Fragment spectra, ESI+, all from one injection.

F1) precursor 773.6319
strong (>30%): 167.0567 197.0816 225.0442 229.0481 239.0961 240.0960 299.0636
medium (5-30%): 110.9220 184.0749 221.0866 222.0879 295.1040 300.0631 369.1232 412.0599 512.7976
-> Likely siloxane background ion. Confidence 0.95. It comes off at 813 s. Collision energy 25.

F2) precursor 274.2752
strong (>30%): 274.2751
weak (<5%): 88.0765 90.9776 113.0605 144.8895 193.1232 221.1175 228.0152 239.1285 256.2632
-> Composition C16H36NO2+; not identified further. It comes off at 813 s. Collision energy 25.

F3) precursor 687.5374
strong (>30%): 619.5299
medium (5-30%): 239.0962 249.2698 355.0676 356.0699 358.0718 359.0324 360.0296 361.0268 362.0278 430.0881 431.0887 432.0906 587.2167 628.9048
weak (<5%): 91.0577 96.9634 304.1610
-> Tentative composition C41H76KO5+. This ion alone may not settle the call. It comes off at 814 s. Collision energy 25.

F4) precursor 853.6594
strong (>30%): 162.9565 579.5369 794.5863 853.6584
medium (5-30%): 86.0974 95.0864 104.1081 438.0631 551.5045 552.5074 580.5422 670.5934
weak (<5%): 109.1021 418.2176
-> Probably SM 42:1;O2, C47H95N2O6P, as [M+K]+. This ion alone may not settle the call. Confidence 0.85. It comes off at 814 s. Collision energy 25.
Annotated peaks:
- 86.0974 C5H12N+
- 95.0864 C7H11+
- 104.1081 C5H14NO+
- 109.1021 C8H13+
- 162.9565 C2H5KO4P+
- 794.5863 C44H86KNO6P+
- 853.6584 precursor

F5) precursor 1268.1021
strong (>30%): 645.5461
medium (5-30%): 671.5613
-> Tentative composition C78H148NaO10+. Some main peaks are unassigned, so the spectrum may be mixed. It comes off at 815 s. Collision energy 25.

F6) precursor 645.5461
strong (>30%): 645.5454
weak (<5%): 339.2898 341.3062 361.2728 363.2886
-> Tentative composition C39H74NaO5+. It comes off at 815 s. Collision energy 25.
Annotated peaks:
- 339.2898 C19H40NaO3+
- 363.2886 C21H40NaO3+
- 645.5454 precursor

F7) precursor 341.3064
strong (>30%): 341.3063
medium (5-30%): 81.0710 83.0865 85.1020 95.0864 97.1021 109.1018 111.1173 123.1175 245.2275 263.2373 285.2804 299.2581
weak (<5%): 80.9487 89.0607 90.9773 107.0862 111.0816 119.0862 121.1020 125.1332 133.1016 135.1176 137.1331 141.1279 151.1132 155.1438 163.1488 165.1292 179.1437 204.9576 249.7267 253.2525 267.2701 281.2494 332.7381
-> Composition C21H41O3+; not identified further. Confidence 1.00. It comes off at 815 s. Collision energy 25.
Annotated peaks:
- 81.0710 C6H9+
- 83.0865 C6H11+
- 85.1020 C6H13+
- 95.0864 C7H11+
- 97.1021 C7H13+
- 107.0862 C8H11+
- 109.1018 C8H13+
- 111.0816 C7H11O+
- 111.1173 C8H15+
- 119.0862 C9H11+
- 121.1020 C9H13+
- 123.1175 C9H15+
- 125.1332 C9H17+
- 133.1016 C10H13+
- 135.1176 C10H15+
- 137.1331 C10H17+
- 141.1279 C9H17O+
- 151.1132 C10H15O+
- 155.1438 C10H19O+
- 163.1488 C12H19+
- 165.1292 C11H17O+
- 179.1437 C12H19O+
- 245.2275 C18H29+
- 267.2701 C18H35O+
- 281.2494 C18H33O2+
- 285.2804 C18H37O2+
- 341.3063 precursor

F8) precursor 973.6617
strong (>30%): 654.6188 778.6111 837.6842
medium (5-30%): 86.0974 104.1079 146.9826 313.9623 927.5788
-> Small ions: 104.1079 C5H14NO+, 86.0974 C5H12N+. No formula scored well. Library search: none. It comes off at 816 s. Collision energy 25.

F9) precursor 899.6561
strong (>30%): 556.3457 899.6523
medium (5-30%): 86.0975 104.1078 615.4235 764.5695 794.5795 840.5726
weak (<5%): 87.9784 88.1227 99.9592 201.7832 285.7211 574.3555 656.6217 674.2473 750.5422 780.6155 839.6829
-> Small ions: 104.1078 C5H14NO+, 86.0975 C5H12N+. Often a marker: 86.0975 (leucine or isoleucine immonium); isomers are possible. No formula scored well. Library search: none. It comes off at 816 s. Collision energy 25.

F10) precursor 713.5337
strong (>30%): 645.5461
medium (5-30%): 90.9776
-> Tentative formulas, best first: C39H73N2O9+ (69% of fragment height). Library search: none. It comes off at 816 s. Collision energy 25.

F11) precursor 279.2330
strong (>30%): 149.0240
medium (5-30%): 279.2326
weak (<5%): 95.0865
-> Composition C18H31O2+; not identified further. Some main peaks are unassigned, so the spectrum may be mixed. The spectrum may be mixed. It comes off at 817 s. Collision energy 25.

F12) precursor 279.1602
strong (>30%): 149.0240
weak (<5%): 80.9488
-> Likely formula C16H22O4 ([M+H]+, ion C16H23O4+). Confidence 0.96. It comes off at 818 s. Collision energy 25.
Candidates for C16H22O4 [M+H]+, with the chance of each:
- Dibutyl phthalate, CCCCOC(=O)c1ccccc1C(=O)OCCCC: 0.30
- Diisobutyl phthalate, CC(C)COC(=O)c1ccccc1C(=O)OCC(C)C: 0.08
- not listed: 0.62
Annotated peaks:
- 149.0240 C8H5O3+

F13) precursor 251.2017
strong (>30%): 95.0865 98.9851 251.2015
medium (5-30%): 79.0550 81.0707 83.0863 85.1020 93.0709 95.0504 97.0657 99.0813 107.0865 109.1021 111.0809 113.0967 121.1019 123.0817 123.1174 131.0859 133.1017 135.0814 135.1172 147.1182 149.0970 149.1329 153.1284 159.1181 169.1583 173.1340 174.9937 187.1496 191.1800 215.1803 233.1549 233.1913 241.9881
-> Composition C16H27O2+; not identified further. Confidence 1.00. It comes off at 819 s. Collision energy 25.
Annotated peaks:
- 79.0550 C6H7+
- 81.0707 C6H9+
- 83.0863 C6H11+
- 85.1020 C6H13+
- 93.0709 C7H9+
- 95.0504 C6H7O+
- 95.0865 C7H11+
- 97.0657 C6H9O+
- 99.0813 C6H11O+
- 107.0865 C8H11+
- 109.1021 C8H13+
- 111.0809 C7H11O+
- 113.0967 C7H13O+
- 121.1019 C9H13+
- 123.0817 C8H11O+
- 123.1174 C9H15+
- 131.0859 C10H11+
- 133.1017 C10H13+
- 135.0814 C9H11O+
- 135.1172 C10H15+
- 147.1182 C11H15+
- 149.0970 C10H13O+
- 149.1329 C11H17+
- 153.1284 C10H17O+
- 173.1340 C13H17+
- 187.1496 C14H19+
- 215.1803 C16H23+
- 233.1913 C16H25O+
- 251.2015 precursor

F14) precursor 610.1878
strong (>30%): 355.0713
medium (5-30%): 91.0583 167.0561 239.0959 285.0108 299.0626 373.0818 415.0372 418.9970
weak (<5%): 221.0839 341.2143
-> Likely siloxane background ion. Confidence 0.95. It comes off at 819 s. Collision energy 25.

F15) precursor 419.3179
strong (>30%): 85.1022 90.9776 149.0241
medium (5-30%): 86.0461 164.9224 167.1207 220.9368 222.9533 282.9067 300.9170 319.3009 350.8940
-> [M+H]+ of C26H42O4; a weak lead is Diisononyl phthalate, CC(C)CCCCCCOC(=O)c1ccccc1C(=O)OCCCCCCC(C)C or something close to it. This scan alone may not settle the call. Confidence 0.52. It comes off at 821 s. Collision energy 25.
Candidates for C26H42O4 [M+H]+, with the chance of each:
- Diisononyl phthalate, CC(C)CCCCCCOC(=O)c1ccccc1C(=O)OCCCCCCC(C)C: 0.27
- Octyl decyl phthalate, CCCCCCCCCCOC(=O)c1ccccc1C(=O)OCCCCCCCC: 0.04
- bis(2-ethylheptyl) benzene-1,2-dicarboxylate, CCCCCC(CC)COC(=O)c1ccccc1C(=O)OCC(CC)CCCCC: 0.04
- Dinonyl phthalate, CCCCCCCCCOC(=O)c1ccccc1C(=O)OCCCCCCCCC: 0.03
- not listed: 0.62
Annotated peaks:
- 85.1022 C6H13+
- 149.0241 C8H5O3+

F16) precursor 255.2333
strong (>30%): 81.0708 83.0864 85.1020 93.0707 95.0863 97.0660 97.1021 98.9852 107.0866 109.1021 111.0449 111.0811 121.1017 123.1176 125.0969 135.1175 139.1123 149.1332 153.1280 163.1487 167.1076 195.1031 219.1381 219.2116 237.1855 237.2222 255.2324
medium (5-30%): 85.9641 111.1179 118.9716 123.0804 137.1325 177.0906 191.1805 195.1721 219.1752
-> Tentative formulas, best first: C16H31O2+ (64% of fragment height). Under C16H31O2+: fragment formulas: 219.2116 C16H27+, 191.1805 C14H23+, 153.1280 C10H17O+, 139.1123 C9H15O+, 135.1175 C10H15+, 125.0969 C8H13O+, 123.1176 C9H15+, 121.1017 C9H13+, 111.1179 C8H15+, 111.0811 C7H11O+, 109.1021 C8H13+, 107.0866 C8H11+, 97.1021 C7H13+, 97.0660 C6H9O+, 95.0863 C7H11+, 93.0707 C7H9+, 85.1020 C6H13+, 83.0864 C6H11+, 81.0708 C6H9+. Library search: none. It comes off at 821 s. Collision energy 25.

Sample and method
Sample origin: Mus musculus
Acquired on: Thermo Q Exactive Plus Orbitrap
Study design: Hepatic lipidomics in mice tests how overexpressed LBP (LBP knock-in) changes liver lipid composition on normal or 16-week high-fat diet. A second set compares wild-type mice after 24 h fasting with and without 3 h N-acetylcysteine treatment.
Sample: time: 16 weeks; genotype: wild type; treatment: high-fat diet; method: positive mode, reversed phase C18; material: liver
Data set: Lipidomics study on the effect of LBP protein on hepatic lipid composition in mice
